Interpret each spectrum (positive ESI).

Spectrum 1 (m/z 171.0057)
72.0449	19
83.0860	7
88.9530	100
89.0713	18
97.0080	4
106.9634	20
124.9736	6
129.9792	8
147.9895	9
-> The ion is C8H4NaO3+. This ion alone may not settle the call. Much of the strong signal is not assigned to this ion. Observed at 361 s.

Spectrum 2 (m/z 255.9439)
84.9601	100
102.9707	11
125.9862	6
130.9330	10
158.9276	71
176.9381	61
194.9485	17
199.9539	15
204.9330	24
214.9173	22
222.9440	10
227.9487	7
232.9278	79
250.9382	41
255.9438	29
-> Likely inorganic or metal-containing ion. Estimated probability 0.80. Observed at 361 s.

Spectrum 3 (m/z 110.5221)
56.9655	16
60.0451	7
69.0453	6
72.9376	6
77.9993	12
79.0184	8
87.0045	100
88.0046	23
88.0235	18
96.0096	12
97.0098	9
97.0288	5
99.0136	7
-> No annotation. Observed at 362 s.

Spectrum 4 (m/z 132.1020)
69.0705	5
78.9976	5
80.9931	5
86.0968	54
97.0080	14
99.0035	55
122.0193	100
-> The ion is C6H14NO2+. Much of the strong signal is not assigned to this ion. Observed at 363 s.

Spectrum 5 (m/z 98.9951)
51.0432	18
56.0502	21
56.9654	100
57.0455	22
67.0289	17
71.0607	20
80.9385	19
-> Likely inorganic or metal-containing ion. A better scan would help confirm this. Estimated probability 0.78. Observed at 363 s.

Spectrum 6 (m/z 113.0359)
68.0500	2
69.0341	29
70.0293	42	C3H4NO+ (HNCO lost)
86.0604	5
95.0243	4	C4H3N2O+ (H2O lost)
96.0083	24	C4H2NO2+ (NH3 lost)
113.0347	100	C4H5N2O2+ (precursor)
-> Tentatively Uracil, O=c1cc[nH]c(=O)[nH]1 (C4H4N2O2, [M+H]+). Estimated probability 0.52. Observed at 364 s.
Chance of each structure for C4H4N2O2 [M+H]+: Uracil, O=c1cc[nH]c(=O)[nH]1 0.52; other 0.48

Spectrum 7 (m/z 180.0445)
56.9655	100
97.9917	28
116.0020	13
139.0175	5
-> Probably not a sample metabolite as such: calcium adduct ion, CaC6H10N3O+. Estimated probability 0.59. Observed at 364 s.

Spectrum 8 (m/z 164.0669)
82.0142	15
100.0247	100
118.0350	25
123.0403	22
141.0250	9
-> Probably not a sample metabolite as such: magnesium adduct ion, MgC6H10N3O+. Estimated probability 0.56. Observed at 366 s.

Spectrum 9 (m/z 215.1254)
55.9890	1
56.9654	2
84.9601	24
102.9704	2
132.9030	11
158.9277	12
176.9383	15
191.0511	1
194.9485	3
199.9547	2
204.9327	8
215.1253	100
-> Likely inorganic or metal-containing ion. Estimated probability 0.80. Observed at 367 s.

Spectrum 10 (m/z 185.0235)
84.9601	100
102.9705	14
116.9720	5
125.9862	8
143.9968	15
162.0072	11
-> Probably not a sample metabolite as such: calcium adduct ion, CaC5H9N2O3+. Estimated probability 0.93. Observed at 367 s.

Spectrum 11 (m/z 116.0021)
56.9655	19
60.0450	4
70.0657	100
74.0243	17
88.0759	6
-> Unassigned. Observed at 368 s.

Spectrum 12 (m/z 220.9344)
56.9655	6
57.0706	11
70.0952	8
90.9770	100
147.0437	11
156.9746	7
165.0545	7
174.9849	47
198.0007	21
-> Likely inorganic or metal-containing ion. Estimated probability 0.80. Observed at 369 s.

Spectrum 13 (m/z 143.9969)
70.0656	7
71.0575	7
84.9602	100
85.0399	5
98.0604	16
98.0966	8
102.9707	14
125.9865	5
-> Likely inorganic or metal-containing ion. A better scan would help confirm this. Estimated probability 0.71. Observed at 371 s.

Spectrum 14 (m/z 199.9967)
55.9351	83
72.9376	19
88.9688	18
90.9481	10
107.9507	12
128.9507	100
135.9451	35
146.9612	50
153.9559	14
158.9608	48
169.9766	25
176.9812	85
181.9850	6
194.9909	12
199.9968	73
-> Likely inorganic or metal-containing ion. Estimated probability 0.80. Observed at 371 s.

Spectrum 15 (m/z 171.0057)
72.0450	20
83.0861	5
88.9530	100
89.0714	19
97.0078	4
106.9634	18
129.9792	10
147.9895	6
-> Best ion formula, uncertain: C8H4NaO3+. This ion alone may not settle the call. Much of the strong signal is not assigned to this ion. Observed at 371 s.

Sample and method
MS platform: Q Exactive Plus
State: MO
Setting: city: Blue Springs
Material: backyard soil
Extract: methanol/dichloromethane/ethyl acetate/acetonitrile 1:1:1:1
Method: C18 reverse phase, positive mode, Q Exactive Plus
Data set: Universtiy of Oklahoma USA soils 2019
Keywords: soil, citizen science
